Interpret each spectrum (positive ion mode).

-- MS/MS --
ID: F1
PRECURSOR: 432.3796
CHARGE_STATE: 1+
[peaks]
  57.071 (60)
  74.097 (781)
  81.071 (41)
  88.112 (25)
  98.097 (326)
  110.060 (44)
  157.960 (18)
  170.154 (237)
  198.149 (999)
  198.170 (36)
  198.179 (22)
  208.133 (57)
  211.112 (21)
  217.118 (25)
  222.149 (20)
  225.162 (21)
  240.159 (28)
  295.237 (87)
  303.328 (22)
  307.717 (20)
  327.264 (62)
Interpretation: Formula candidates: C23H50N3O4+ 0.65. Under C23H50N3O4+: fragment formulas: 208.133 C12H18NO2+, 198.149 C11H20NO2+, 170.154 C10H20NO+, 110.060 C6H8NO+, 98.097 C6H12N+, 81.071 C6H9+, 74.097 C4H12N+, 57.071 C4H9+. Retention 6.7 min.

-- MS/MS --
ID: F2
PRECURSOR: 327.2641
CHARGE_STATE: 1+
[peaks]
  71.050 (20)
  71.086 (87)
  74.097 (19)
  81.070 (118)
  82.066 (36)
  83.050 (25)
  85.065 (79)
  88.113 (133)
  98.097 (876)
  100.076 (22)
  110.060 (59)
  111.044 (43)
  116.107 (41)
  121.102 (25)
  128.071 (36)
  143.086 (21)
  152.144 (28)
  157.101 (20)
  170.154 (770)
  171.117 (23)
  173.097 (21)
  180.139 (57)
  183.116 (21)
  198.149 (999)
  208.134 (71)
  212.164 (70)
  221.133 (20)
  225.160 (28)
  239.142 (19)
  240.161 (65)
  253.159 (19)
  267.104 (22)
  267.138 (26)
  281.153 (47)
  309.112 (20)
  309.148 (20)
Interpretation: Ion C18H35N2O3+, likely [M+H]+ of C18H34N2O3; structure open. Confidence 0.88. Retention 6.7 min.
Fragment ions: m/z 71.086 C5H11+ | m/z 81.070 C6H9+ | m/z 85.065 C5H9O+ | m/z 88.113 C5H14N+ | m/z 98.097 C6H12N+ | m/z 110.060 C6H8NO+ | m/z 111.044 C6H7O2+ | m/z 116.107 C6H14NO+ | m/z 170.154 C10H20NO+ | m/z 180.139 C11H18NO+ | m/z 198.149 C11H20NO2+ | m/z 212.164 C12H22NO2+ | m/z 240.161 C13H22NO3+ (loss of C5H13N)

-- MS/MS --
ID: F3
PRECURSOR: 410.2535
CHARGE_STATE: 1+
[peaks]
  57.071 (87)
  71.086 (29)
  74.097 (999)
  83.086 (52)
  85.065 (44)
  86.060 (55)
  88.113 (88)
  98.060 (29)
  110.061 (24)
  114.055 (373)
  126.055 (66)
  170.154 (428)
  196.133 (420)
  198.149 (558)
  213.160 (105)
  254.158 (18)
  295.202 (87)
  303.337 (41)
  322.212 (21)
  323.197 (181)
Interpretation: Composition C22H36NO6+; not identified further. This scan alone may not settle the call. Confidence 0.92. Retention 6.8 min.
Fragment ions: m/z 57.071 C4H9+ | m/z 74.097 C4H12N+ | m/z 83.086 C6H11+ | m/z 85.065 C5H9O+ | m/z 86.060 C4H8NO+ | m/z 88.113 C5H14N+ | m/z 114.055 C5H8NO2+ | m/z 126.055 C6H8NO2+ | m/z 170.154 C10H20NO+ | m/z 196.133 C11H18NO2+ | m/z 198.149 C11H20NO2+

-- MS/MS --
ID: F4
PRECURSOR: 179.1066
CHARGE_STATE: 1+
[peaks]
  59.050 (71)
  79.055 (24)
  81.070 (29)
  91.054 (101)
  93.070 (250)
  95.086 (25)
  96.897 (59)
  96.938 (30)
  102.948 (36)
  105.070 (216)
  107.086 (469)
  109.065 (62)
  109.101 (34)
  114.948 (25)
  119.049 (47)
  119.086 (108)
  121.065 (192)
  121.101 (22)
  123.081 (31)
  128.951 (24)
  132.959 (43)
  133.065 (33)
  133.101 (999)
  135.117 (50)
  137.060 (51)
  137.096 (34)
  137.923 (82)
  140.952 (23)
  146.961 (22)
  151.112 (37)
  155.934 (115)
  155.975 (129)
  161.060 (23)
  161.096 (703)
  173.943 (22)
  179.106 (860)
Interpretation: Ion C11H15O2+, likely [M+H]+ of C11H14O2; structure open. Confidence 0.77. Retention 6.9 min.
Fragment ions: m/z 59.050 C3H7O+ | m/z 91.054 C7H7+ (loss of C4H8O2) | m/z 93.070 C7H9+ (loss of C4H6O2) | m/z 105.070 C8H9+ (loss of C3H6O2) | m/z 107.086 C8H11+ (loss of C3H4O2) | m/z 109.065 C7H9O+ (loss of C4H6O) | m/z 119.049 C8H7O+ (loss of C3H8O) | m/z 119.086 C9H11+ (loss of C2H4O2) | m/z 121.065 C8H9O+ (loss of C3H6O) | m/z 133.101 C10H13+ (loss of CH2O2) | m/z 135.117 C10H15+ (loss of CO2) | m/z 137.060 C8H9O2+ (loss of C3H6) | m/z 161.096 C11H13O+ (loss of H2O) | m/z 179.106 precursor

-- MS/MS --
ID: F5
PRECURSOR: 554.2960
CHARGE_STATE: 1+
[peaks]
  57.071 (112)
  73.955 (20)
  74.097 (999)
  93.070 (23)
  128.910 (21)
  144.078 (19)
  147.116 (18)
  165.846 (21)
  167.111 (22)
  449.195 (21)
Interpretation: Tentative composition C28H44NO10+. Confidence 0.65. Retention 6.9 min.
Fragment ions: m/z 57.071 C4H9+ | m/z 74.097 C4H12N+

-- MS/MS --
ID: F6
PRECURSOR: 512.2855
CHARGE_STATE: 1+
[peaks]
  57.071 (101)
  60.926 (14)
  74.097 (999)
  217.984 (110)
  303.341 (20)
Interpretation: Formula candidates: C26H42NO9+ 0.47. By mass alone: 74.097 C4H12N+. Retention 6.9 min.

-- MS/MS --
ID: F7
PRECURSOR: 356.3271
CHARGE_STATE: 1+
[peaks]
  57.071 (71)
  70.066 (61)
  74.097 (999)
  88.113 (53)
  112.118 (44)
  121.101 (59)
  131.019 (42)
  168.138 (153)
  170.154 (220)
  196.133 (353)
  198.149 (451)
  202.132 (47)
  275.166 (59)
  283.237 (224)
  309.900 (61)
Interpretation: Formula candidates: C20H42N3O2+ 0.63. Top candidate: [M+H]+ of C20H41N3O2. Under C20H42N3O2+: peaks explained: 198.149 C11H20NO2+, 170.154 C10H20NO+, 168.138 C10H18NO+, 121.101 C9H13+, 88.113 C5H14N+, 74.097 C4H12N+, 70.066 C4H8N+, 57.071 C4H9+. Retention 6.9 min.

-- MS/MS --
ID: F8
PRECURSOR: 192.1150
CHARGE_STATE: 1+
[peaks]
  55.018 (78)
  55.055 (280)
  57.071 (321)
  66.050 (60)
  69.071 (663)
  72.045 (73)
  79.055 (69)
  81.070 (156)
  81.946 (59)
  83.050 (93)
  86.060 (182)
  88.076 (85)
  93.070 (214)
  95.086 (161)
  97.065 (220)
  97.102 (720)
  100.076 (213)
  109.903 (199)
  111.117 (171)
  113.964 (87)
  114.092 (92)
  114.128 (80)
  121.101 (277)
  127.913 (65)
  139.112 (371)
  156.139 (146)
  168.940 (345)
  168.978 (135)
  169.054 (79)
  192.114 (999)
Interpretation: Losses from the precursor: HCl to 156.139. By mass alone: 156.139 C9H18NO+, 139.112 C9H15O+, 121.101 C9H13+, 114.128 C7H16N+, 114.092 C6H12NO+, 111.117 C8H15+, 100.076 C5H10NO+, 97.102 C7H13+, 97.065 C6H9O+, 95.086 C7H11+, 93.070 C7H9+, 88.076 C4H10NO+, 86.060 C4H8NO+, 81.070 C6H9+, 79.055 C6H7+, 72.045 C3H6NO+, 69.071 C5H9+, 57.071 C4H9+, 55.055 C4H7+, 55.018 C3H3O+. Retention 6.9 min.

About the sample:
Source given for the study: environmental samples
Mass spectrometer: Q Exactive
Material: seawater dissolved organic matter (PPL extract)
Setting: shipboard incubation experiment
Method: LC-MS/MS positive mode, Q Exactive
Dataset: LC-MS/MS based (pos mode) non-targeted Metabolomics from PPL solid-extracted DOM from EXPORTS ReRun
Keywords: dom, EXPORTS, Marine Metabolomics
